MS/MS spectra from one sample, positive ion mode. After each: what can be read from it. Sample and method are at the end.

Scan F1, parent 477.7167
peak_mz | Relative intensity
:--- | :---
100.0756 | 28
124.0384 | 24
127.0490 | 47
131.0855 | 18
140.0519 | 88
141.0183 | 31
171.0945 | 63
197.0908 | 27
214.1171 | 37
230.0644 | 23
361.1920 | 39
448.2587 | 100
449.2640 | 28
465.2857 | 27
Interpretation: Low-mass fragments fit 141.0183 C6H5O4+, 131.0855 C10H11+, 127.0490 C5H7N2O2+, 100.0756 C5H10NO+. Observed at 4.7 min.

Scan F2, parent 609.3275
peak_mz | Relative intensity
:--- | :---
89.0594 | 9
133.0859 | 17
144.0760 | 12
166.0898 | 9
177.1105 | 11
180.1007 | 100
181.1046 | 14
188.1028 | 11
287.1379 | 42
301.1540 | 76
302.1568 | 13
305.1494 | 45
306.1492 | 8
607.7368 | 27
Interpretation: Ion C33H45N4O7+, likely [M+H]+ of C33H44N4O7; structure open. Likely class: Tetrapyrroles and derivatives. A better scan would help confirm this. Observed at 4.8 min.
Peak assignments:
144.0760 = C5H10N3O2+
180.1007 = C10H14NO2+
188.1028 = C7H14N3O3+
287.1379 = C16H19N2O3+
301.1540 = C17H21N2O3+
305.1494 = C16H21N2O4+
306.1492 = C20H20NO2+

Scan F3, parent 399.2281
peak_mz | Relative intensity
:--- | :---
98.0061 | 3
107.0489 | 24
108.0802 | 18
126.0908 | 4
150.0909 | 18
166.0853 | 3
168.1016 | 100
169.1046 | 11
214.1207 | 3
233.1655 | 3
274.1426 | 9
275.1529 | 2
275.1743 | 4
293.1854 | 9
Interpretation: Ion C23H31N2O4+, likely [M+H]+ of C23H30N2O4; structure open. Observed at 4.5 min.
Peak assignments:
107.0489 = C7H7O+
108.0802 = C7H10N+
150.0909 = C9H12NO+
168.1016 = C9H14NO2+
274.1426 = C16H20NO3+ (loss of C7H11NO)
275.1743 = C16H23N2O2+ (loss of C7H8O2)
293.1854 = C16H25N2O3+ (loss of C7H6O)

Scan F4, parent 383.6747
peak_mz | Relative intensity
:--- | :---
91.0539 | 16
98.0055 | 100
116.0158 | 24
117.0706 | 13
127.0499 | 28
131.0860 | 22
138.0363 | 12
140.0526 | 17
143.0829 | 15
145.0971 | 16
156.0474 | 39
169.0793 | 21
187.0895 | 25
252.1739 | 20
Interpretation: Low-mass fragments fit 127.0499 C5H7N2O2+, 91.0539 C7H7+. Possible markers: 91.0539 (benzyl or tropylium). Observed at 4.6 min.

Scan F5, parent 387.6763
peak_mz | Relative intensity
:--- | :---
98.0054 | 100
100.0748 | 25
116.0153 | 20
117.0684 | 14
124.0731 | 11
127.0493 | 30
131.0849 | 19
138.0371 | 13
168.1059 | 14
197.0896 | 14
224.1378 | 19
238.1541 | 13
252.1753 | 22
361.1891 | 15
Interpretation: Low-mass fragments fit 131.0849 C10H11+, 127.0493 C5H7N2O2+. Observed at 4.7 min.

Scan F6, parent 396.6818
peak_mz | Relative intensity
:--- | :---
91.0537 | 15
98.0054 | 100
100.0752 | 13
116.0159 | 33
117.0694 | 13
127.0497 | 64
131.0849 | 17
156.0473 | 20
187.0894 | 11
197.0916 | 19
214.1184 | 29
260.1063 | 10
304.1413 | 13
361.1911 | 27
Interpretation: Low-mass fragments fit 131.0849 C10H11+, 127.0497 C5H7N2O2+, 117.0694 C9H9+, 91.0537 C7H7+. Possible markers: 91.0537 (benzyl or tropylium). Observed at 4.7 min.

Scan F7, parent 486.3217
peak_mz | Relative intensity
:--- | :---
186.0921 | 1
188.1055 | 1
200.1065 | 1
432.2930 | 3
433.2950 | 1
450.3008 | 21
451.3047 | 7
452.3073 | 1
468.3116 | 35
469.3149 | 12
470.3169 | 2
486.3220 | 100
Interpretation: Composition C29H44NO5+; not identified further. Observed at 4.6 min.
Peak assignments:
450.3008 = C29H40NO3+ (loss of 2 H2O)
486.3220 = C29H44NO5+ (precursor)

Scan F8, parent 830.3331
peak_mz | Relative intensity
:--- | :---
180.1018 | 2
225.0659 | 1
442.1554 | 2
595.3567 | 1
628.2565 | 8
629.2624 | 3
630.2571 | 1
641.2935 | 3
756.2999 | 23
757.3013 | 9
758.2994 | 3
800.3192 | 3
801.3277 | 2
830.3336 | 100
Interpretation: Ion C40H53N7NaO7S2+, likely [M+Na]+ of C40H53N7O7S2; structure open. Likely class: Carboxylic acids and derivatives. This ion alone may not settle the call. Observed at 4.5 min.
Peak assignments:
756.2999 = C39H46N7O5S2+ (loss of CH7NaO2)
800.3192 = C39H51N7NaO6S2+ (loss of CH2O)
830.3336 = C40H53N7NaO7S2+ (precursor)

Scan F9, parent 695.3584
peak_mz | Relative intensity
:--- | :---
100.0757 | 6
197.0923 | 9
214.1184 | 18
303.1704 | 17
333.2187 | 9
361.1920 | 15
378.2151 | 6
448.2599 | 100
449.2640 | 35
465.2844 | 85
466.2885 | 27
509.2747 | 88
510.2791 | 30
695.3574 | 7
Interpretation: Ion C36H51N6O6S+, likely [M+H]+ of C36H50N6O6S; structure open. Likely class: Carboxylic acids and derivatives. Observed at 4.7 min.
Peak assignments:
100.0757 = C5H10NO+
197.0923 = C9H13N2O3+
214.1184 = C9H16N3O3+
303.1704 = C17H23N2O3+
695.3574 = C36H51N6O6S+ (precursor)
Ranked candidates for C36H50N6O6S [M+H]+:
14% CN(Cc1csc(C(C)(C)O)n1)C(=O)NC(CCN1CCOCC1)C(=O)NC(CCC(Cc1ccccc1)NC(=O)O)Cc1ccccc1 (in silico)
4% COCCN(C)C(=O)NC(CCN1CCOCC1)C(=O)NC(CCC(Cc1ccccc1)NC(=O)OCc1cncs1)Cc1ccccc1
82% something else

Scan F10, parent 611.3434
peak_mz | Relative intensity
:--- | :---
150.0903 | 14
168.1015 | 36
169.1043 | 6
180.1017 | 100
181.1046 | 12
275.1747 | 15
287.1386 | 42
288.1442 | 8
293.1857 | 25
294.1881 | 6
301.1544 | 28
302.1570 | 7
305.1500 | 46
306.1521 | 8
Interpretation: Ion C33H47N4O7+, likely [M+H]+ of C33H46N4O7; structure open. Likely class: Tetrapyrroles and derivatives. A better scan would help confirm this. Observed at 4.8 min.
Peak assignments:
150.0903 = C9H12NO+
168.1015 = C9H14NO2+
180.1017 = C10H14NO2+
275.1747 = C16H23N2O2+
287.1386 = C16H19N2O3+
293.1857 = C16H25N2O3+
301.1544 = C17H21N2O3+
305.1500 = C16H21N2O4+

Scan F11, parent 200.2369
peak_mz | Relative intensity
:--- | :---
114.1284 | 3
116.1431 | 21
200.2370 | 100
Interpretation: Composition C13H30N+; not identified further. Likely class: Organonitrogen compounds. Observed at 4.6 min.
Peak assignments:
116.1431 = C7H18N+ (loss of C6H12)
200.2370 = C13H30N+ (precursor)

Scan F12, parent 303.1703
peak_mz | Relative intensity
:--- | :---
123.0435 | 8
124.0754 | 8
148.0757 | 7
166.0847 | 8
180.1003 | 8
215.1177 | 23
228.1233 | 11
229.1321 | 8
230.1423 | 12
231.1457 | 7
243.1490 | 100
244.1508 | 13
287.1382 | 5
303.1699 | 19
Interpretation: [M+H]+ of C17H22N2O3; a weak lead is CCC1=C(C)C(=O)NC1=Cc1[nH]c(C)c(CCC(=O)O)c1C or something close to it. Likely class: Tetrapyrroles and derivatives. Observed at 4.8 min.
Peak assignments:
123.0435 = C7H7O2+ (loss of C10H16N2O)
124.0754 = C7H10NO+ (loss of C10H13NO2)
148.0757 = C9H10NO+ (loss of C8H13NO2)
166.0847 = C9H12NO2+ (loss of C8H11NO)
180.1003 = C10H14NO2+ (loss of C7H9NO)
215.1177 = C13H15N2O+ (loss of C4H8O2)
229.1321 = C14H17N2O+ (loss of C3H6O2)
243.1490 = C15H19N2O+ (loss of C2H4O2)
287.1382 = C16H19N2O3+ (loss of CH4)
303.1699 = C17H23N2O3+ (precursor)
Ranked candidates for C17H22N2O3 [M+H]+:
20% CCC1=C(C)C(=O)NC1=Cc1[nH]c(C)c(CCC(=O)O)c1C
4% CCC1=C(CC)C(=Cc2[nH]cc(CCC(=O)O)c2C)NC1=O
3% CCC1=C(C)C(=O)NC1=Cc1cc(C)c(CCCC(=O)O)[nH]1
73% something else

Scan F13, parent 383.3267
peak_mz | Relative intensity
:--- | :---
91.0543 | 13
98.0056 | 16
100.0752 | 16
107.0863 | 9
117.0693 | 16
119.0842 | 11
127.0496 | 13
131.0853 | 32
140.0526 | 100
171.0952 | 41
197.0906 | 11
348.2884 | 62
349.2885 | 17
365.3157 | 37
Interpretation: Tentative composition C22H43N2O3+. Observed at 4.8 min.
Peak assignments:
91.0543 = C7H7+
100.0752 = C5H10NO+
117.0693 = C9H9+
119.0842 = C9H11+
127.0496 = C5H7N2O2+
131.0853 = C10H11+
348.2884 = C22H38NO2+ (loss of H2O + NH3)
365.3157 = C22H41N2O2+ (loss of H2O)

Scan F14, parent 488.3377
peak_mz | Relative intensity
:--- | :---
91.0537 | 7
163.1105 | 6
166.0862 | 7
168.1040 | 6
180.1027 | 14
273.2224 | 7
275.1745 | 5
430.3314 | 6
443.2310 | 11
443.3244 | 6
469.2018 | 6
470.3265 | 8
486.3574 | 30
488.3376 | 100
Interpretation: Tentative composition C29H46NO5+. A better scan would help confirm this. Observed at 4.5 min.

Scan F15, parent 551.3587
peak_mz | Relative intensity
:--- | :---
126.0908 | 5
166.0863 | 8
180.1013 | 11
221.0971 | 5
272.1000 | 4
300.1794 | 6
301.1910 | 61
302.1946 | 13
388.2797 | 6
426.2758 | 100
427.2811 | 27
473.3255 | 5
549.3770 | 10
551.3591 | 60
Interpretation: Tentative composition C32H47N4O4+. Observed at 4.6 min.
Peak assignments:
126.0908 = C7H12NO+
166.0863 = C9H12NO2+
180.1013 = C10H14NO2+
301.1910 = C18H25N2O2+
426.2758 = C30H36NO+ (loss of C2H11N3O3)
473.3255 = C30H41N4O+ (loss of C2H6O3)
551.3591 = C32H47N4O4+ (precursor)

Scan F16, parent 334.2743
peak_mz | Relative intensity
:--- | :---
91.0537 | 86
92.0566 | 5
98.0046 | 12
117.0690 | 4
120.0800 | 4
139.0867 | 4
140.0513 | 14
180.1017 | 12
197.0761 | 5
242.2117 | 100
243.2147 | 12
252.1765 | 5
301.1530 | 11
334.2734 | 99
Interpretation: Ion C21H36NO2+, likely [M]+ of C21H36NO2; structure open. A better scan would help confirm this. Observed at 4.6 min.
Peak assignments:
91.0537 = C7H7+
180.1017 = C10H14NO2+ (loss of C11H22)
242.2117 = C14H28NO2+ (loss of C7H8)
334.2734 = C21H36NO2+ (precursor)
Ranked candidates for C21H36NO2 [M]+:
20% C[N+](C)(CCCCCCCCCCCC(=O)O)Cc1ccccc1 (in silico)
80% something else

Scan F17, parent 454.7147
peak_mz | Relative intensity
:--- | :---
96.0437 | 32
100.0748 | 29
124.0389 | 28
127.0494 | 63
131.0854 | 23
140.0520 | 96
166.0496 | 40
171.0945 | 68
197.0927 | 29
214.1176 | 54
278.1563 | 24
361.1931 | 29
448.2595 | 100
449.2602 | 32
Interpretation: Low-mass fragments fit 131.0854 C10H11+, 127.0494 C5H7N2O2+, 124.0389 C6H6NO2+. Observed at 4.8 min.

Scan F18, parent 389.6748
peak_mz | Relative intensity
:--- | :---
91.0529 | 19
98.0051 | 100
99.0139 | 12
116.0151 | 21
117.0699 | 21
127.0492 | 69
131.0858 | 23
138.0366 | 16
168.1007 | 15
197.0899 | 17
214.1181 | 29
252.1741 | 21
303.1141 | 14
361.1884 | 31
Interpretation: Low-mass fragments fit 131.0858 C10H11+, 127.0492 C5H7N2O2+, 117.0699 C9H9+. Observed at 4.6 min.

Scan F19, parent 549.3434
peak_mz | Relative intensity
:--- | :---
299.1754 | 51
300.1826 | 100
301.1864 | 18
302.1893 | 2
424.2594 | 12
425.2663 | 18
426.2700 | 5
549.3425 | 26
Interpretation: Ion C32H45N4O4+, likely [M+H]+ of C32H44N4O4; structure open. Likely class: Tetrapyrroles and derivatives. A better scan would help confirm this. Observed at 4.5 min.
Peak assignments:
299.1754 = C18H23N2O2+
300.1826 = C18H24N2O2+•
425.2663 = C27H37O4+ (loss of C5H8N4)
549.3425 = C32H45N4O4+ (precursor)

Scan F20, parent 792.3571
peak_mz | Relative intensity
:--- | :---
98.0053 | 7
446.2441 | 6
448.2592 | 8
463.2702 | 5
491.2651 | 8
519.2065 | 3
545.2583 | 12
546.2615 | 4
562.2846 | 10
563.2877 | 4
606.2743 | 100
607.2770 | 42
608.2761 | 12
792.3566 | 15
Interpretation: [M+H]+ of C40H53N7O6S2; best candidate, uncertain: CN(Cc1csc(C(C)(C)O)n1)C(=O)NC(CCN1CCOCC1)C(=O)NC(CCC(Cc1ccccc1)NC(=O)OCc1cncs1)Cc1ccccc1. Likely class: Carboxylic acids and derivatives. Observed at 4.7 min.
Peak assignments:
98.0053 = C4H4NS+
792.3566 = C40H54N7O6S2+ (precursor)
Ranked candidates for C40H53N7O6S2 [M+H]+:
60% CN(Cc1csc(C(C)(C)O)n1)C(=O)NC(CCN1CCOCC1)C(=O)NC(CCC(Cc1ccccc1)NC(=O)OCc1cncs1)Cc1ccccc1
4% CC(CO)c1nc(CN(C)C(=O)NC(CCN2CCOCC2)C(=O)NC(CCC(Cc2ccccc2)NC(=O)OCc2cncs2)Cc2ccccc2)cs1 (in silico)
36% something else

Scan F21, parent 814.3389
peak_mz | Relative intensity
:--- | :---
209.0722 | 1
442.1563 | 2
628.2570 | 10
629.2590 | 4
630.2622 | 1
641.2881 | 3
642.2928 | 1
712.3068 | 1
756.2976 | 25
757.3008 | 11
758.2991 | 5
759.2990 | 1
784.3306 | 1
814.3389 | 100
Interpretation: Tentative composition C40H53N7NaO6S2+. Observed at 4.7 min.
Peak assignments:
759.2990 = C39H47N6O6S2+ (loss of CH6NNa)
814.3389 = C40H53N7NaO6S2+ (precursor)

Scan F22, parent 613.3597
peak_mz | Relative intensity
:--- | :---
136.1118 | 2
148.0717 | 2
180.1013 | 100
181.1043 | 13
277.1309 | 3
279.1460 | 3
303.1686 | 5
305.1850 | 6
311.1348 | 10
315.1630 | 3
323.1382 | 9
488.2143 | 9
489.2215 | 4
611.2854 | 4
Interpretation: Ion C33H49N4O7+, likely [M+H]+ of C33H48N4O7; structure open. Likely class: Tetrapyrroles and derivatives. A better scan would help confirm this. Observed at 4.6 min.
Peak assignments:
180.1013 = C10H14NO2+
303.1686 = C17H23N2O3+
305.1850 = C17H25N2O3+
311.1348 = C13H19N4O5+
323.1382 = C19H19N2O3+

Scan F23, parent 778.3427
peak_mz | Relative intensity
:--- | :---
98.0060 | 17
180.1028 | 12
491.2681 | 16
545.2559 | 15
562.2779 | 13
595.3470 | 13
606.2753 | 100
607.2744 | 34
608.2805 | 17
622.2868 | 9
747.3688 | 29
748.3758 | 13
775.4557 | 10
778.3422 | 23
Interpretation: Tentative composition C39H52N7O6S2+. Likely class: Carboxylic acids and derivatives. Observed at 4.6 min.
Peak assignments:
98.0060 = C4H4NS+
778.3422 = C39H52N7O6S2+ (precursor)

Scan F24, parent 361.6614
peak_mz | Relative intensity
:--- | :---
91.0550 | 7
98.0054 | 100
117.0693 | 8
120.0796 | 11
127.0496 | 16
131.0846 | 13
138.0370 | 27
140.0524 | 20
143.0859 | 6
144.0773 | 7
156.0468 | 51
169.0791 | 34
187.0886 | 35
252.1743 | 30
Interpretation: Low-mass fragments fit 131.0846 C10H11+, 127.0496 C5H7N2O2+, 120.0796 C8H10N+, 117.0693 C9H9+. Observed at 4.6 min.

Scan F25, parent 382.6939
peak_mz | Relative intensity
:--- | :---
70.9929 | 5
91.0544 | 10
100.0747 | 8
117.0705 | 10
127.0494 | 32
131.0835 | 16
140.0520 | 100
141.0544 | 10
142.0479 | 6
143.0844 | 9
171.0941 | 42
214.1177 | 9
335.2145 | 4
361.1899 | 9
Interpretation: Low-mass fragments fit 143.0844 C11H11+, 127.0494 C5H7N2O2+, 91.0544 C7H7+. Observed at 4.8 min.

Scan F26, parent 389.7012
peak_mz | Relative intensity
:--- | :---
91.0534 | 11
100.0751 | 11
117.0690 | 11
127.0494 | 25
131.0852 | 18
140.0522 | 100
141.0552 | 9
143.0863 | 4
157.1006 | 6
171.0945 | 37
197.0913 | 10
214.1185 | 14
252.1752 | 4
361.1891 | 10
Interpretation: Low-mass fragments fit 157.1006 C12H13+, 131.0852 C10H11+, 127.0494 C5H7N2O2+, 117.0690 C9H9+, 91.0534 C7H7+. Observed at 4.9 min.

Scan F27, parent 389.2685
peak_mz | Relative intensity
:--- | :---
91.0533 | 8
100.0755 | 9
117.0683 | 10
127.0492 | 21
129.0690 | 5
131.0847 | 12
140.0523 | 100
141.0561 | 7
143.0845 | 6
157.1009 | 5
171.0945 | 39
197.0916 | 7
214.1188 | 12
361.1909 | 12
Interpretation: Composition C24H37O4+; not identified further. A better scan would help confirm this. Much of the strong signal is not assigned to this ion. Observed at 4.8 min.

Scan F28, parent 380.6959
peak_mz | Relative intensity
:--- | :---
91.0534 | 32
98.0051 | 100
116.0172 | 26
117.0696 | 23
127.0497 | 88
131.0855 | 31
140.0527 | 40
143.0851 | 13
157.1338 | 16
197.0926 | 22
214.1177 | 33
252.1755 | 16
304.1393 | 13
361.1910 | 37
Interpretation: Low-mass fragments fit 143.0851 C11H11+, 131.0855 C10H11+, 127.0497 C5H7N2O2+, 117.0696 C9H9+, 91.0534 C7H7+. Possible markers: 91.0534 (benzyl or tropylium). Observed at 4.9 min.

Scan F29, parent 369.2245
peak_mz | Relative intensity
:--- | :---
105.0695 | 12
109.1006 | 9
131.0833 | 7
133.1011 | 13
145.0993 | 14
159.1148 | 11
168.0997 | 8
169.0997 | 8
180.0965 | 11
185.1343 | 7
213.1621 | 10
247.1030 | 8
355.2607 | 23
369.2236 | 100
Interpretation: Low-mass fragments fit 169.0997 C13H13+, 133.1011 C10H13+, 109.1006 C8H13+, 105.0695 C8H9+. Observed at 4.5 min.

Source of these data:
Species: Homo sapiens
Instrument: maXis
Preparation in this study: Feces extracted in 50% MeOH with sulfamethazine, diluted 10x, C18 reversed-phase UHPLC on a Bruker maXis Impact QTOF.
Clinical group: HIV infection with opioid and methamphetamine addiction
Method: C18 RP-UHPLC, Bruker maXis Impact
Material: feces
Treatment: no buffer
Extract: 50% methanol
Title: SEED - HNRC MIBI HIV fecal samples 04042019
Tags: CMI, SEED, HIV, fecal, Human
Accession: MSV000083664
